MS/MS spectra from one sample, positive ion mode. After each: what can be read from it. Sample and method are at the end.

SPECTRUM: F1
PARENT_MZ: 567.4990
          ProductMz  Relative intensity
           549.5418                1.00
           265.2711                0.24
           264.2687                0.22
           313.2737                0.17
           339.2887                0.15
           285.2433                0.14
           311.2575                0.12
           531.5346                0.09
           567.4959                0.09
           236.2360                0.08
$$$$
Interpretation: Ion formula C35H67O5+; adduct and structure open. Much of the strong signal is not assigned to this ion. tR 7.4 min.

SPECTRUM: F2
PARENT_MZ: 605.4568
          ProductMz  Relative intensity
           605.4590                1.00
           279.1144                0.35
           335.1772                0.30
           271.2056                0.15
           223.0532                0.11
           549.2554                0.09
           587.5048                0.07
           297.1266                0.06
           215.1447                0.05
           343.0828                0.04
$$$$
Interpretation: Ion formula probably C35H66KO5+. Another ion of the same compound would help confirm this. tR 7.5 min.

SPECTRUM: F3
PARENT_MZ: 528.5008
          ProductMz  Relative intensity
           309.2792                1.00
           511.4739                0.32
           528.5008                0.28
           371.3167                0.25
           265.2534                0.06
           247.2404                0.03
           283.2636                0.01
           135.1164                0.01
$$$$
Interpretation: C32H66NO4+; most likely C32H62O4 as [M+NH4]+. No structure assigned. Much of the strong signal is not assigned to this ion. tR 7.5 min.

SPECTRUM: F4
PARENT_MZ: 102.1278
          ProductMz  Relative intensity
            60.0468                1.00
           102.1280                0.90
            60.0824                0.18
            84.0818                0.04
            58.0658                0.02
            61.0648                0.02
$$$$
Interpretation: Ion formula probably C6H16N+. tR 7.6 min.

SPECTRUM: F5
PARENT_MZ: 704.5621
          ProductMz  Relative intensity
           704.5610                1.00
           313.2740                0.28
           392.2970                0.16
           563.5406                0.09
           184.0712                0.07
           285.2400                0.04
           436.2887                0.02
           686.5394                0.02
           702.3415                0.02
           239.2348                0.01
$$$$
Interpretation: Ion formula C39H79NO7P+; adduct and structure open. This scan alone may not settle the call. tR 7.6 min.
Peaks: 313.2740 C19H37O3+ | 563.5406 C37H71O3+ | 704.5610 C39H79NO7P+ (precursor)

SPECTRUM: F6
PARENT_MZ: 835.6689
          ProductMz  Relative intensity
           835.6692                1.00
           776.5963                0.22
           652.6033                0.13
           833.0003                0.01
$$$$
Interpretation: Probably SM 42:2;O2, C47H93N2O6P, as [M+Na]+. tR 7.7 min.
Peaks: 776.5963 C44H84NNaO6P+ | 835.6692 C47H93N2NaO6P+ (precursor)

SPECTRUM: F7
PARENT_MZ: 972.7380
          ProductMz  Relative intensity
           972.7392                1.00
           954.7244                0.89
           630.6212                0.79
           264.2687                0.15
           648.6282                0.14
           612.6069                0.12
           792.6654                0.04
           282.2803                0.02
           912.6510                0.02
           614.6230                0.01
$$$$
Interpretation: Tentatively the lipid Hex2Cer 42:2;O2 (C54H101NO13, [M+H]+). tR 7.7 min.
Peaks: 264.2687 C18H34N+ | 612.6069 C42H78NO+ | 630.6212 C42H80NO2+ | 648.6282 C42H82NO3+ | 792.6654 C48H90NO7+ | 954.7244 C54H100NO12+ | 972.7392 C54H102NO13+ (precursor)

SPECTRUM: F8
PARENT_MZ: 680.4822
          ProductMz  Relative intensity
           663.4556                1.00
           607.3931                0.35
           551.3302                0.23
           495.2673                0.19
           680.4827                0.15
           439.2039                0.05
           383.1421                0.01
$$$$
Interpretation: Likely Tris(2,4-di-tert-butylphenyl)phosphate, CC(C)(C)c1ccc(OP(=O)(Oc2ccc(C(C)(C)C)cc2C(C)(C)C)Oc2ccc(C(C)(C)C)cc2C(C)(C)C)c(C(C)(C)C)c1 (C42H63O4P, [M+NH4]+). Class: Organic phosphoric acids and derivatives. tR 7.7 min.
Structure candidates for C42H63O4P [M+NH4]+, most likely first: 0.73 Tris(2,4-di-tert-butylphenyl)phosphate, CC(C)(C)c1ccc(OP(=O)(Oc2ccc(C(C)(C)C)cc2C(C)(C)C)Oc2ccc(C(C)(C)C)cc2C(C)(C)C)c(C(C)(C)C)c1 | 0.04 tris(3,5-ditert-butylphenyl) phosphate, CC(C)(C)c1cc(OP(=O)(Oc2cc(C(C)(C)C)cc(C(C)(C)C)c2)Oc2cc(C(C)(C)C)cc(C(C)(C)C)c2)cc(C(C)(C)C)c1 | 0.23 none of these
Peaks: 439.2039 C26H32O4P+ | 495.2673 C30H40O4P+ | 551.3302 C34H48O4P+ | 607.3931 C38H56O4P+ | 663.4556 C42H64O4P+ | 680.4827 C42H67NO4P+ (precursor)

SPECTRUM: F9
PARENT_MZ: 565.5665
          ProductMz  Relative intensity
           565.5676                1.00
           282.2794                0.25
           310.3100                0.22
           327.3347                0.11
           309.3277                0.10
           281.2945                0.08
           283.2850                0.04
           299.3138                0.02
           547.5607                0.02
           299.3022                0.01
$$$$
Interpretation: Likely N-[2-(hexadecanoylamino)ethyl]octadecanamide, CCCCCCCCCCCCCCCCCC(=O)NCCNC(=O)CCCCCCCCCCCCCCC or a close isomer (C36H72N2O2, [M+H]+). Class: Fatty Acyls. tR 7.7 min.
Structure candidates for C36H72N2O2 [M+H]+, most likely first: 0.73 N-[2-(hexadecanoylamino)ethyl]octadecanamide, CCCCCCCCCCCCCCCCCC(=O)NCCNC(=O)CCCCCCCCCCCCCCC | 0.27 none of these
Peaks: 281.2945 C18H37N2+ | 282.2794 C18H36NO+ | 309.3277 C20H41N2+ | 310.3100 C20H40NO+ | 327.3347 C20H43N2O+ | 565.5676 C36H73N2O2+ (precursor)

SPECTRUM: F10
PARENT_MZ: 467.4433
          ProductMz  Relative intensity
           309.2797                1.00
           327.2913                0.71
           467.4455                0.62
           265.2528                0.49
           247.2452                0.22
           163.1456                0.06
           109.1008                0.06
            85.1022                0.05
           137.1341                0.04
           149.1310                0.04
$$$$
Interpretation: Ion formula probably C30H59O3+. Class: Fatty Acyls. tR 7.8 min.
Peaks: 85.1022 C6H13+ | 109.1008 C8H13+ | 265.2528 C18H33O+ | 309.2797 C20H37O2+ | 327.2913 C20H39O3+ | 467.4455 C30H59O3+ (precursor)

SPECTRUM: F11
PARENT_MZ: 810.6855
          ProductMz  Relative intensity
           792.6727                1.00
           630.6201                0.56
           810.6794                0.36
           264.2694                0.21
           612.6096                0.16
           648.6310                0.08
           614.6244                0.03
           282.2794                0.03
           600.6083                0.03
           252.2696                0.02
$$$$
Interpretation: Tentatively the lipid HexCer 42:2;O2 (C48H91NO8, [M+H]+). tR 7.9 min.
Peaks: 264.2694 C18H34N+ | 612.6096 C42H78NO+ | 630.6201 C42H80NO2+ | 648.6310 C42H82NO3+ | 792.6727 C48H90NO7+ | 810.6794 C48H92NO8+ (precursor)

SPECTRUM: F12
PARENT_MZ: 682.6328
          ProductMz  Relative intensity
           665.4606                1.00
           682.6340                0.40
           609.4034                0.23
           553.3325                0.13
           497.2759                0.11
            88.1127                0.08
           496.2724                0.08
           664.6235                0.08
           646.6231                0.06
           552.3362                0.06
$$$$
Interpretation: Ion formula probably C42H84NO5+. Much of the strong signal is not assigned to this ion. tR 7.9 min.

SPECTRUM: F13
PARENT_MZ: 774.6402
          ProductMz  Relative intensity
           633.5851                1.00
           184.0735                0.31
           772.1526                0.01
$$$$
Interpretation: Probably PC O-36:1, C44H88NO7P, as [M+H]+. This scan alone may not settle the call. tR 7.9 min.
Peaks: 184.0735 C5H15NO4P+ | 633.5851 C41H77O4+

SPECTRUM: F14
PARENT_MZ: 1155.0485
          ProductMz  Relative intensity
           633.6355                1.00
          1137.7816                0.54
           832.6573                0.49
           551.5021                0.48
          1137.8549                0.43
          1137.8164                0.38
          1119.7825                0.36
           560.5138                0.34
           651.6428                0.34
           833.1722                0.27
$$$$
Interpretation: Ion formula C70H140NO10+; adduct and structure open. Another ion of the same compound would help confirm this. Much of the strong signal is not assigned to this ion. tR 7.9 min.

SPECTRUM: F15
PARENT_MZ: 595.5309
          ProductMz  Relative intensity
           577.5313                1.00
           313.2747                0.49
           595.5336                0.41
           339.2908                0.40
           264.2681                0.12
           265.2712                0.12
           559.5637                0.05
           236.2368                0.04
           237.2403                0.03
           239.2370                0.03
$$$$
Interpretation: Ion formula C37H71O5+; adduct and structure open. This scan alone may not settle the call. tR 8.0 min.

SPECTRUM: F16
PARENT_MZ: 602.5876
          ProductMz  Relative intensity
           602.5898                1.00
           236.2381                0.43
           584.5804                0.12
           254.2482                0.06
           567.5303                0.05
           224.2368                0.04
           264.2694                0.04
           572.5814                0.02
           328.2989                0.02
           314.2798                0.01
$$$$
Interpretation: Tentatively the lipid Cer 40:2;O2 (C40H77NO3, [M+H-H2O]+). tR 8.0 min.
Peaks: 224.2368 C15H30N+ | 236.2381 C16H30N+ | 254.2482 C16H32NO+ | 264.2694 C18H34N+ | 602.5898 C40H76NO2+ (precursor)

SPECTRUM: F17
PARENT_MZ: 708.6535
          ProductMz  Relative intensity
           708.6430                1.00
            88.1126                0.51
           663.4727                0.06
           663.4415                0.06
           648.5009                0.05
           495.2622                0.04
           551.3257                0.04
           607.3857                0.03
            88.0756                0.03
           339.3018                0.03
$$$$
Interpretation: By mass alone: 88.1126 C5H14N+, 88.0756 C4H10NO+. tR 8.1 min.

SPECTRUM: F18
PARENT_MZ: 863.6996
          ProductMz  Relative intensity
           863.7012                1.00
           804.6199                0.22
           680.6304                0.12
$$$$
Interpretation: C49H97N2NaO6P+; most likely C49H97N2O6P as [M+Na]+. No structure assigned. tR 8.2 min.
Peaks: 804.6199 C46H88NNaO6P+ | 863.7012 C49H97N2NaO6P+ (precursor)

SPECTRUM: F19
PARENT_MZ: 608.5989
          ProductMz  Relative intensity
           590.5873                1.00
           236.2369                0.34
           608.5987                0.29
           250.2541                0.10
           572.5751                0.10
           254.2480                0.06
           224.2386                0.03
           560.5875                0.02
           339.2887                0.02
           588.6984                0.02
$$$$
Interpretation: Tentatively the lipid Cer 39:1;O2 (C39H77NO3, [M+H]+). tR 8.3 min.
Peaks: 236.2369 C16H30N+ | 250.2541 C17H32N+ | 254.2480 C16H32NO+ | 572.5751 C39H74NO+ | 590.5873 C39H76NO2+ | 608.5987 C39H78NO3+ (precursor)

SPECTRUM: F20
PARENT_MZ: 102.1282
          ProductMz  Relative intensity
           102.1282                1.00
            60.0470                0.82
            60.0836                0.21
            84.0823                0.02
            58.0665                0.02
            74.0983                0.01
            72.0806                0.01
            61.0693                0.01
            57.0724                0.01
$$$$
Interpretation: Ion formula probably C6H16N+. tR 8.3 min.

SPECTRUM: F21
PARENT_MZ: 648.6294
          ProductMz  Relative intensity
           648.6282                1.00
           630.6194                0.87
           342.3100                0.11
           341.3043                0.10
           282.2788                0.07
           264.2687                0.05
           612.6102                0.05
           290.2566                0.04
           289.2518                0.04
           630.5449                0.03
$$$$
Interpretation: Tentatively the lipid Cer 42:2;O2 (C42H81NO3, [M+H]+). tR 8.3 min.
Peaks: 264.2687 C18H34N+ | 282.2788 C18H36NO+ | 289.2518 C20H33O+ | 341.3043 C21H41O3+ | 612.6102 C42H78NO+ | 630.6194 C42H80NO2+ | 648.6282 C42H82NO3+ (precursor)

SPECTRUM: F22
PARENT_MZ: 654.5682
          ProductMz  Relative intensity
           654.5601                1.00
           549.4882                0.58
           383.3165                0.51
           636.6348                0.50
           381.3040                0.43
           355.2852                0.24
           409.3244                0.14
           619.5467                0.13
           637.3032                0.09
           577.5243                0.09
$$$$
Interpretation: Ion formula C39H76NO6+; adduct and structure open. This scan alone may not settle the call. tR 8.4 min.

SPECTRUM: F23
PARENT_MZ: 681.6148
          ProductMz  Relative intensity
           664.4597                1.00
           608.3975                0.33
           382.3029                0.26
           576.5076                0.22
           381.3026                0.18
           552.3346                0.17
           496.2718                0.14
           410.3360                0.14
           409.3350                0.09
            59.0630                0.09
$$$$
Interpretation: Ion formula C41H81N2O5+; adduct and structure open. Another ion of the same compound would help confirm this. tR 8.5 min.

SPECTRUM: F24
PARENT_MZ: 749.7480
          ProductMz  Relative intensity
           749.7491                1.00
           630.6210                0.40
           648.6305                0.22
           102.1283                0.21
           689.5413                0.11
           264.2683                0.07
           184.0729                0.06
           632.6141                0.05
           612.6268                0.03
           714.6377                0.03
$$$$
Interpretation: Ranked ion formulas (unconfirmed): C48H97N2O3+ 0.10. By mass alone: 102.1283 C6H16N+. tR 8.5 min.

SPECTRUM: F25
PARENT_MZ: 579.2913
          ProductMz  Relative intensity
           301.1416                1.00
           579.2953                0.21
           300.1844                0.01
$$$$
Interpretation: Ion formula probably C32H44NaO8+. This scan alone may not settle the call. tR 8.6 min.

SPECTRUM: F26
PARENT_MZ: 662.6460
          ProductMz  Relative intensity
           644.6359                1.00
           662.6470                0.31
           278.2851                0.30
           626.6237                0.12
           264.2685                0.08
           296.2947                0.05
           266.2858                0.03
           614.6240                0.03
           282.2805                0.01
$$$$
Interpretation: Tentatively the lipid Cer 43:2;O2 (C43H83NO3, [M+H]+). tR 8.6 min.
Peaks: 264.2685 C18H34N+ | 278.2851 C19H36N+ | 296.2947 C19H38NO+ | 626.6237 C43H80NO+ | 644.6359 C43H82NO2+ | 662.6470 C43H84NO3+ (precursor)

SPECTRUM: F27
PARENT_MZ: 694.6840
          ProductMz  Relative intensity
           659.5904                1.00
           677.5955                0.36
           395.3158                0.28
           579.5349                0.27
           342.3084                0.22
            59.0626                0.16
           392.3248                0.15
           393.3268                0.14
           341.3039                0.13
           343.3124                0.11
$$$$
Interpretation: Reads as inorganic or metal-containing ion. This scan alone may not settle the call. tR 8.7 min.

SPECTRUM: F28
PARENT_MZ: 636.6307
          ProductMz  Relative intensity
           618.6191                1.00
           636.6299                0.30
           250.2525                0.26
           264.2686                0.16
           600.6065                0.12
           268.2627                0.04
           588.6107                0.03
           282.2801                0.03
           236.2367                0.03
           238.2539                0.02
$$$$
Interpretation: Tentatively the lipid Cer 41:1;O2 (C41H81NO3, [M+H]+). tR 8.7 min.
Peaks: 250.2525 C17H32N+ | 264.2686 C18H34N+ | 268.2627 C17H34NO+ | 600.6065 C41H78NO+ | 618.6191 C41H80NO2+ | 636.6299 C41H82NO3+ (precursor)

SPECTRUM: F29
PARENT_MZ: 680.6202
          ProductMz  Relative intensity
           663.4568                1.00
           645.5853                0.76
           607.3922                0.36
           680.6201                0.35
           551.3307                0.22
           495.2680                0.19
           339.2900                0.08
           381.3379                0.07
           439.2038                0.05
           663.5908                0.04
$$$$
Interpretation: Ion formula probably C42H82NO5+. Much of the strong signal is not assigned to this ion. tR 8.7 min.

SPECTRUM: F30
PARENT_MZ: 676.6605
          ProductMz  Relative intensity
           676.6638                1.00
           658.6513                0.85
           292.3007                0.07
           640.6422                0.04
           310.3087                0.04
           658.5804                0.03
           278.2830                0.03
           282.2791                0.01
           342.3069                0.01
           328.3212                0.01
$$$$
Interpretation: Tentatively the lipid Cer 44:2;O2 (C44H85NO3, [M+H]+). tR 8.8 min.
Peaks: 292.3007 C20H38N+ | 310.3087 C20H40NO+ | 640.6422 C44H82NO+ | 658.6513 C44H84NO2+ | 676.6638 C44H86NO3+ (precursor)

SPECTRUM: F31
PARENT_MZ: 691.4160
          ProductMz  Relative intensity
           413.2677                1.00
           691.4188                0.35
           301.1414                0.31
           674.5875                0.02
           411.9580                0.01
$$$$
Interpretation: Ion formula probably C40H60NaO8+. This scan alone may not settle the call. tR 8.8 min.

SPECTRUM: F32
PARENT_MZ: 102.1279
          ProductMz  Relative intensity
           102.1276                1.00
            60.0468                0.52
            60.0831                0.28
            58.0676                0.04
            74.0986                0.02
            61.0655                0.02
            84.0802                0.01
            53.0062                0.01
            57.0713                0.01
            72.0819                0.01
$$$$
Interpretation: Ion formula probably C6H16N+. tR 8.8 min.

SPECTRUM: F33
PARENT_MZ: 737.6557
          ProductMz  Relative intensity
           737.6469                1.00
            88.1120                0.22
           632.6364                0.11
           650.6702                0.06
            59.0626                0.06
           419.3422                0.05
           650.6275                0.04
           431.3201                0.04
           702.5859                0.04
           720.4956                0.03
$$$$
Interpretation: By mass alone: 88.1120 C5H14N+. tR 8.8 min.

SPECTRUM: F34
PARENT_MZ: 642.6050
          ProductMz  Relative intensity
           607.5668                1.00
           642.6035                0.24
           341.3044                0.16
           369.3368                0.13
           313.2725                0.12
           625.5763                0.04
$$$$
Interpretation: C39H80NO5+; most likely C39H76O5 as [M+NH4]+. No structure assigned. This scan alone may not settle the call. tR 8.9 min.
Peaks: 313.2725 C19H37O3+ | 341.3044 C21H41O3+ | 369.3368 C23H45O3+ | 607.5668 C39H75O4+ | 642.6035 C39H80NO5+ (precursor)

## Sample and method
Organism or sample type: Homo sapiens
Sample metadata: genotype: LOC antisense knockdown; material: cells; strain: HuH-7_Lok; time: 24 hours; medium: delipidated serum DMEM; treatment: BSA-oleic acid; dose: 200 uM; method: positive mode QTOF
Data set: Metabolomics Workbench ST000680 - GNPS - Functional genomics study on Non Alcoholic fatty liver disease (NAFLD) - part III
